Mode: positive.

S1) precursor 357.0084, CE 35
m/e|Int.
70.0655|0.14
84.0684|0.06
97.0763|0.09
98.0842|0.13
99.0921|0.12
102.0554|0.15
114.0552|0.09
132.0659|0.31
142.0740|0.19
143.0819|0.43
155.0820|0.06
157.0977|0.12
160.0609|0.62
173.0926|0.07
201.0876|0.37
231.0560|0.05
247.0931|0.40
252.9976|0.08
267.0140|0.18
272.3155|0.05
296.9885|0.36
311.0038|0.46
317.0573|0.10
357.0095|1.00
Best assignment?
Losses from the precursor: CH2O2 to 311.0038, C2H4O2 to 296.9885. Fragments with one fitting formula: 155.0820 C7H11N2O2+, 143.0819 C6H11N2O2+, 132.0659 C5H10NO3+, 114.0552 C5H8NO2+, 102.0554 C4H8NO2+, 99.0921 C5H11N2+, 97.0763 C5H9N2+, 70.0655 C4H8N+. Candidate ion formulas, none certain: C13H14BrN2O5+ 0.31. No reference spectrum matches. RT 4.9 min.

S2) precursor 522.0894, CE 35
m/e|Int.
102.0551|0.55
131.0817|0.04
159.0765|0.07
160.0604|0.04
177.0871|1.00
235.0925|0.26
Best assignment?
Fragments with one fitting formula: 159.0765 C6H11N2O3+, 102.0551 C4H8NO2+. Candidate ion formulas, none certain: C14H26N3O14P2+ 0.30. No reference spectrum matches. RT 4.9 min.

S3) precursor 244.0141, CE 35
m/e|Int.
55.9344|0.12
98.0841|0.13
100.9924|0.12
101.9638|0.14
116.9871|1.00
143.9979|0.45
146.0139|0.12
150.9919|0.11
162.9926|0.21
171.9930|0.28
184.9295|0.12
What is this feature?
Probably not a sample metabolite as such: iron adduct ion, FeC7H12N2O4+. RT 4.9 min.

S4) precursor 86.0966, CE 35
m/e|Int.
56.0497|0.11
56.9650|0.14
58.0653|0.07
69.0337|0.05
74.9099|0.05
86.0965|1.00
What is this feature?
The ion is C5H12N+. A better scan would help confirm this. RT 4.9 min.

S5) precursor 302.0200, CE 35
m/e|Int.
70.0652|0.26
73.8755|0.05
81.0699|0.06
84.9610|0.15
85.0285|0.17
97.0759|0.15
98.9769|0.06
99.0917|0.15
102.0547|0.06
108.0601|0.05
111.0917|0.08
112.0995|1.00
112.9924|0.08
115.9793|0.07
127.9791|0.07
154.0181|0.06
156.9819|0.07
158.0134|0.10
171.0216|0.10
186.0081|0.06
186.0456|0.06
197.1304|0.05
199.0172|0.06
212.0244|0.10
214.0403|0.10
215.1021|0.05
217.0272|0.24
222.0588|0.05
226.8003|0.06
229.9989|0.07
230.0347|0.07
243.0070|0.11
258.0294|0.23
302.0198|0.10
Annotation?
Losses from the precursor: CO2 to 258.0294. Fragments with one fitting formula: 99.0917 C5H11N2+, 97.0759 C5H9N2+, 85.0285 C4H5O2+, 81.0699 C6H9+, 70.0652 C4H8N+. No confident formula. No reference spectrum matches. RT 4.9 min.

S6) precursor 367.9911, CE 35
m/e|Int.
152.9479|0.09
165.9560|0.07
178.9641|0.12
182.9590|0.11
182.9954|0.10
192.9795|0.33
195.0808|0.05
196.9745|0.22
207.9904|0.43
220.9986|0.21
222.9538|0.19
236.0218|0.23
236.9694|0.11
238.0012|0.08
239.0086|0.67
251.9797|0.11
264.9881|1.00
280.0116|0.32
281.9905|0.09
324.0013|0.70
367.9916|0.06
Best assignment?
Probably not a sample metabolite as such: iron adduct ion, FeC9H14NO11+. RT 4.9 min.

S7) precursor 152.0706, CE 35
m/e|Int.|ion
65.0387|0.18|C5H5+ loss of C3H5NO2
82.0653|0.05|C5H8N+ loss of C3H2O2
92.0495|0.14|C6H6N+ loss of C2H4O2
106.0042|0.04|
110.0600|1.00|C6H8NO+ loss of C2H2O
111.0441|0.21|C6H7O2+ loss of C2H3N
138.0304|0.05|
152.0704|0.51|C8H10NO2+ (precursor)
What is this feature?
Tentatively Acetaminophen, CC(=O)Nc1ccc(O)cc1 (C8H9NO2, [M+H]+). Likely class: Phenols. RT 4.9 min.
Structure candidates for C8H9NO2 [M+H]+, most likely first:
- Acetaminophen, CC(=O)Nc1ccc(O)cc1, p=0.57
- none of these, p=0.43

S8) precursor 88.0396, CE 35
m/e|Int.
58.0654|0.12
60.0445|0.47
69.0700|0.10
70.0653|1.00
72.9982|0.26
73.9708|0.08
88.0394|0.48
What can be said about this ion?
Likely formula C3H5NO2 ([M+H]+, ion C3H6NO2+). The spectrum may be mixed. RT 5.0 min.

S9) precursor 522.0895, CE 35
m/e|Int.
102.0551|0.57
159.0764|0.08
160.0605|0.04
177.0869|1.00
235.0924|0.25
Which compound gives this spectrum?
Fragments with one fitting formula: 159.0764 C6H11N2O3+, 102.0551 C4H8NO2+. Candidate ion formulas, none certain: C14H26N3O14P2+ 0.26. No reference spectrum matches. RT 5.0 min.

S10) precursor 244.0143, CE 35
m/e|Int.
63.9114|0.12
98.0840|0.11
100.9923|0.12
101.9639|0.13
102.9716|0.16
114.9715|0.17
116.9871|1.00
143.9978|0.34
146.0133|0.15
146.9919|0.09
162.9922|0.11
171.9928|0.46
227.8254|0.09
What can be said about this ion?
Probably not a sample metabolite as such: iron adduct ion, FeC7H12N2O4+. RT 5.0 min.

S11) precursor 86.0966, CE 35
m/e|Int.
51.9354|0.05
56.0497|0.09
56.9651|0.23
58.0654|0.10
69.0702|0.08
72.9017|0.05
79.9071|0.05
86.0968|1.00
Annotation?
Likely formula C5H11N ([M+H]+, ion C5H12N+). The spectrum may be mixed. RT 5.0 min.

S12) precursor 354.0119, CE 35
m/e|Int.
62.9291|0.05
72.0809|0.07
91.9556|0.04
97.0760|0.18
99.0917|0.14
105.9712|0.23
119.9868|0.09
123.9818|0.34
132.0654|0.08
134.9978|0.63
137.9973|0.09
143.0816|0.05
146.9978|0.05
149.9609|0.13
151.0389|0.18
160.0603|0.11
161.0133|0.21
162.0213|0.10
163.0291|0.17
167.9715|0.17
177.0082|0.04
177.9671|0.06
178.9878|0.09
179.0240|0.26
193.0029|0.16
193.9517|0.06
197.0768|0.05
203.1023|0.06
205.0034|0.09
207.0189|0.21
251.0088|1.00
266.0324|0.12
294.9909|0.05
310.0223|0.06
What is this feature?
Fragments with one fitting formula: 160.0603 C6H10NO4+, 143.0816 C6H11N2O2+, 132.0654 C5H10NO3+, 99.0917 C5H11N2+, 97.0760 C5H9N2+, 72.0809 C4H10N+. No confident formula. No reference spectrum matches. RT 5.0 min.

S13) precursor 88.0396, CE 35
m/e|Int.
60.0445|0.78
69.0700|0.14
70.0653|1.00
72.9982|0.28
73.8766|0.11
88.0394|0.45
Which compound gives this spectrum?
Likely formula C3H5NO2 ([M+H]+, ion C3H6NO2+). RT 5.0 min.

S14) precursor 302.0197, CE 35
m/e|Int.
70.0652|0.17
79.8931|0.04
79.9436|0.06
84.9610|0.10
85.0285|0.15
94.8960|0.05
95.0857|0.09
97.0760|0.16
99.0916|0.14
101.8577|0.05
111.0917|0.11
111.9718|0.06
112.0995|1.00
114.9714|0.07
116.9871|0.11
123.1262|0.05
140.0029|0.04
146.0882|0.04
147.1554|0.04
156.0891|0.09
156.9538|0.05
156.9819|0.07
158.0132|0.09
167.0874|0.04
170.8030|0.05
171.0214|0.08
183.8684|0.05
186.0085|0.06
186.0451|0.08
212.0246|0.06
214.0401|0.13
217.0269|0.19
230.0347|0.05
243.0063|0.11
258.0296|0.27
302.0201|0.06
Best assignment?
Losses from the precursor: CO2 to 258.0296. Fragments with one fitting formula: 99.0916 C5H11N2+, 97.0760 C5H9N2+, 95.0857 C7H11+, 85.0285 C4H5O2+, 70.0652 C4H8N+. No confident formula. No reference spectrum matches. RT 5.0 min.

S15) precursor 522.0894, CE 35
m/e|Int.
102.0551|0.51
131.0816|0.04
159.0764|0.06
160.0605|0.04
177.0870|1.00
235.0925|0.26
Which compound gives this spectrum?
Fragments with one fitting formula: 159.0764 C6H11N2O3+, 102.0551 C4H8NO2+. Candidate ion formulas, none certain: C14H26N3O14P2+ 0.18. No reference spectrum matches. RT 5.0 min.

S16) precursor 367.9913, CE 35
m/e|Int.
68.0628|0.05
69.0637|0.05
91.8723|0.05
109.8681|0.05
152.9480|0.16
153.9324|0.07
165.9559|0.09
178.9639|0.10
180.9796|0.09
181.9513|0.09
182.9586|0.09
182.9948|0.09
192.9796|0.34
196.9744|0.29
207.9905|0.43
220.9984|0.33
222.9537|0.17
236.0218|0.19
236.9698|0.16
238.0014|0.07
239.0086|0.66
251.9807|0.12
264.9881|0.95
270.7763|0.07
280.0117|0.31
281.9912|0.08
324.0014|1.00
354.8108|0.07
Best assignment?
Probably not a sample metabolite as such: iron adduct ion, FeC9H14NO11+. RT 5.0 min.

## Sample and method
Instrument: Thermo Orbitrap ID-X tribrid
Run details: run type: pooled QC; chromatography: Reversed phase; Thermo Accucore C18 (100 2.1mm, 2.6um); material: Blood (plasma)
Data set: Metabolomics of COVID patients
